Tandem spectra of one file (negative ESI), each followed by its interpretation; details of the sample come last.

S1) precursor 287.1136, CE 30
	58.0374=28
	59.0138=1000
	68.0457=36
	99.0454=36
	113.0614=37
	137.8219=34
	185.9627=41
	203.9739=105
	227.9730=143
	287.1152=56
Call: Tentative composition C13H19O7-. The spectrum may be mixed. Eluted at 1057 s.
Annotated peaks: 287.1152 precursor | 59.0138 C2H3O2-

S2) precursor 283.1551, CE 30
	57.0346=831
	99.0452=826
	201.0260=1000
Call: Tentative composition C15H23O5-. This scan alone may not settle the call. The spectrum may be mixed. Eluted at 1056 s.
Annotated peaks: 99.0452 C5H7O2- | 57.0346 C3H5O-

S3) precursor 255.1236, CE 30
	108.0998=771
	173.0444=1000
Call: Tentative composition C13H19O5-. This scan alone may not settle the call. The spectrum may be mixed. Eluted at 1057 s.

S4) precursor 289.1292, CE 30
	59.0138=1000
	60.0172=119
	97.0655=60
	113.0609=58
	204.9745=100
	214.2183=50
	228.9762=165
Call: Tentative composition C13H21O7-. This scan alone may not settle the call. The spectrum may be mixed. Eluted at 1055 s.
Annotated peaks: 113.0609 C6H9O2- | 97.0655 C6H9O- | 59.0138 C2H3O2-

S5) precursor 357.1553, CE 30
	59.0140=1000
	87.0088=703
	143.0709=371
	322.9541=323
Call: Tentative composition C17H25O8-. The spectrum may be mixed. Eluted at 1055 s.
Annotated peaks: 143.0709 C7H11O3- | 87.0088 C3H3O3- | 59.0140 C2H3O2-

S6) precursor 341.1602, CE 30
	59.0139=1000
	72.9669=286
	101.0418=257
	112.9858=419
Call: Tentative composition C17H25O7-. The spectrum may be mixed. Eluted at 1058 s.
Annotated peaks: 59.0139 C2H3O2-

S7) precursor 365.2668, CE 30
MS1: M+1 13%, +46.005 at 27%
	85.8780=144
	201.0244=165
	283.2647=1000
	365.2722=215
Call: Tentative composition C20H38NaO4-. This ion alone may not settle the call. Eluted at 1058 s.
Annotated peaks: 283.2647 C18H35O2- loss of C2H3NaO2

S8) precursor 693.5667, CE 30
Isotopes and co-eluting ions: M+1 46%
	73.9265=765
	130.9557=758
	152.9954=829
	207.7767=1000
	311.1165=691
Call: Likely inorganic or metal-containing ion. Eluted at 1056 s.

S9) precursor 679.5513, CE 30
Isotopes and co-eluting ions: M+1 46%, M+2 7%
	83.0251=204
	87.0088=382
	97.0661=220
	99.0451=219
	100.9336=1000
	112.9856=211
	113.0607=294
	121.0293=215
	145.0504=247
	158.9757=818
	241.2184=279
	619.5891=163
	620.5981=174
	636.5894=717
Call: Unknown. Eluted at 1057 s.

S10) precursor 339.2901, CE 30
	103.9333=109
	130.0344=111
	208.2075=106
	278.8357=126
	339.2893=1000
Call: Tentative composition C21H39O3-. The spectrum may be mixed. Eluted at 1054 s.

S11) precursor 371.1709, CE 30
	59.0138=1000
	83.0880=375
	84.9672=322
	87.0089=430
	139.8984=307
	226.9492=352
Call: Composition C18H27O8-; not identified further. This scan alone may not settle the call. The spectrum may be mixed. Eluted at 1056 s.
Annotated peaks: 87.0089 C3H3O3- | 59.0138 C2H3O2-

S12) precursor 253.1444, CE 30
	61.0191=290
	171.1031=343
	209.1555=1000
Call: Ion C14H21O4-, likely [M-H]- of C14H22O4; structure open. The spectrum may be mixed. Eluted at 1057 s.
Annotated peaks: 209.1555 C13H21O2- loss of CO2 | 171.1031 C9H15O3- loss of C5H6O
Ranked candidates for C14H22O4 [M-H]-: C=C1C(=O)OC(CCCCCCCC)C1C(=O)O: 0.26 | 4-methyl-2-octyl-5-oxo-2H-furan-3-carboxylic acid, CCCCCCCCC1OC(=O)C(C)=C1C(=O)O: 0.05 | something else: 0.69

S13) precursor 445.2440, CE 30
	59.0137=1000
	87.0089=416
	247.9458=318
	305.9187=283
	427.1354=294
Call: Tentative composition C22H37O9-. This scan alone may not settle the call. The spectrum may be mixed. Eluted at 1059 s.
Annotated peaks: 87.0089 C3H3O3- | 59.0137 C2H3O2-

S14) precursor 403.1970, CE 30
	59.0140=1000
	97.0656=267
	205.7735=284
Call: Tentative composition C19H31O9-. The spectrum may be mixed. Eluted at 1056 s.
Annotated peaks: 97.0656 C6H9O- | 59.0140 C2H3O2-

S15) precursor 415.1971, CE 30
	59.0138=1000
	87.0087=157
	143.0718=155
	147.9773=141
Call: Tentative composition C20H31O9-. The spectrum may be mixed. Eluted at 1057 s.
Annotated peaks: 143.0718 C7H11O3- | 87.0087 C3H3O3- | 59.0138 C2H3O2-

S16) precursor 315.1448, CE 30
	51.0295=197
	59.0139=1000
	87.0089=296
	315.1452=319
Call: Tentative composition C15H23O7-. This scan alone may not settle the call. The spectrum may be mixed. Eluted at 1058 s.
Annotated peaks: 315.1452 precursor | 87.0089 C3H3O3- | 59.0139 C2H3O2-

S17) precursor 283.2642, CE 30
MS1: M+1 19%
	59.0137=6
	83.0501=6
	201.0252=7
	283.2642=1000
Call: Tentative composition C18H35O2-. Eluted at 1058 s.
Annotated peaks: 283.2642 precursor | 83.0501 C5H7O- | 59.0137 C2H3O2-

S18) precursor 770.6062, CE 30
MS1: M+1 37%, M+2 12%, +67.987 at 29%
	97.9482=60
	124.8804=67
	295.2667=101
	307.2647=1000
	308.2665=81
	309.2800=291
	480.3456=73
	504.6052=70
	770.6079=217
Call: Tentative composition C44H85NO7P-. Eluted at 1058 s.
Annotated peaks: 770.6079 precursor | 480.3456 C24H51NO6P- | 309.2800 C20H37O2- | 307.2647 C20H35O2-

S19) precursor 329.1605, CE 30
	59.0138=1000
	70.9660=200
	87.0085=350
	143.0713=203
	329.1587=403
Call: Tentative composition C16H25O7-. This scan alone may not settle the call. The spectrum may be mixed. Eluted at 1055 s.
Annotated peaks: 329.1587 precursor | 143.0713 C7H11O3- | 87.0085 C3H3O3- | 59.0138 C2H3O2-

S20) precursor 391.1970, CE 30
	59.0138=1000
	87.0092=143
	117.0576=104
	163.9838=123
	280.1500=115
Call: Tentative composition C18H31O9-. The spectrum may be mixed. Eluted at 1054 s.
Annotated peaks: 87.0092 C3H3O3- | 59.0138 C2H3O2-

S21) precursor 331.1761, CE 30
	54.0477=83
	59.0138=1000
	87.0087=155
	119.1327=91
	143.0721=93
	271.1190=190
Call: Composition C16H27O7-; not identified further. This scan alone may not settle the call. The spectrum may be mixed. Eluted at 1054 s.
Annotated peaks: 271.1190 C13H19O6- loss of C3H8O | 143.0721 C7H11O3- | 87.0087 C3H3O3- | 59.0138 C2H3O2-

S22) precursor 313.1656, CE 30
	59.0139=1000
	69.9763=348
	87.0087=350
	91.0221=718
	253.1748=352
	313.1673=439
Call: Tentative composition C16H25O6-. This scan alone may not settle the call. The spectrum may be mixed. Eluted at 1059 s.

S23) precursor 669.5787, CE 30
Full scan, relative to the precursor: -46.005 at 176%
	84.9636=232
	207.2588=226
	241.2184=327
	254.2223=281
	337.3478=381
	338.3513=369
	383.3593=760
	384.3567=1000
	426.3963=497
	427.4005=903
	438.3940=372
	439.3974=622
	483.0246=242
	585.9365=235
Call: Tentative composition C39H77N2O6-. This ion alone may not settle the call. Eluted at 1058 s.

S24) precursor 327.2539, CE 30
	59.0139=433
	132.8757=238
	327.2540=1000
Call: Composition C19H35O4-; not identified further. This scan alone may not settle the call. The spectrum may be mixed. Eluted at 1054 s.
Annotated peaks: 327.2540 precursor | 59.0139 C2H3O2-

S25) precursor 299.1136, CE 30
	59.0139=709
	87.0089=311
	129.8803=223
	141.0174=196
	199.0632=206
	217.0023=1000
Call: Tentative composition C14H19O7-. This scan alone may not settle the call. The spectrum may be mixed. Eluted at 1056 s.

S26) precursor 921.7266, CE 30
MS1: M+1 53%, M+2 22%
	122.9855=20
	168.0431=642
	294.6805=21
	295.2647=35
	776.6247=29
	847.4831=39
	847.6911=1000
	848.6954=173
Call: A weak lead: SM 43:0;O4, C48H99N2O8P, [M+CH3COO]-. Eluted at 1058 s.
Annotated peaks: 847.6911 C47H96N2O8P- loss of C3H6O2 | 168.0431 C4H11NO4P-

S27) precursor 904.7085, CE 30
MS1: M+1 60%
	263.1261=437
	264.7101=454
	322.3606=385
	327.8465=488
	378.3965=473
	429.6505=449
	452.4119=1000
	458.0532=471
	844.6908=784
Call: Likely the lipid HexCer 42:0;O4 (C48H95NO10, [M+CH3COO]-). Eluted at 1055 s.

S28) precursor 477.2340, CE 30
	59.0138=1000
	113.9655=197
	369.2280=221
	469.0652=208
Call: Tentative composition C22H37O11-. The spectrum may be mixed. Eluted at 1057 s.
Annotated peaks: 369.2280 C20H33O6- | 59.0138 C2H3O2-

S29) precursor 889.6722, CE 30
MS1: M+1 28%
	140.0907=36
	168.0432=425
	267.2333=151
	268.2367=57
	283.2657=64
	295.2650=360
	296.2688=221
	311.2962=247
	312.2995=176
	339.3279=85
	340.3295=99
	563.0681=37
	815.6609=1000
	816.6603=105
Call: Tentative composition C49H95NO10P-. The selected precursor is its M+1 isotope peak. Eluted at 1058 s.

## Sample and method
Instrument: Thermo Orbitrap ID-X Tribrid
Sample: run type: pooled QC; method: negative mode lipidomics, C18; material: Worms; chromatography: Reversed phase; Thermo Accucore Vanquish C18+ UHPLC (100 x 2.1mm, 1.5um)
Title: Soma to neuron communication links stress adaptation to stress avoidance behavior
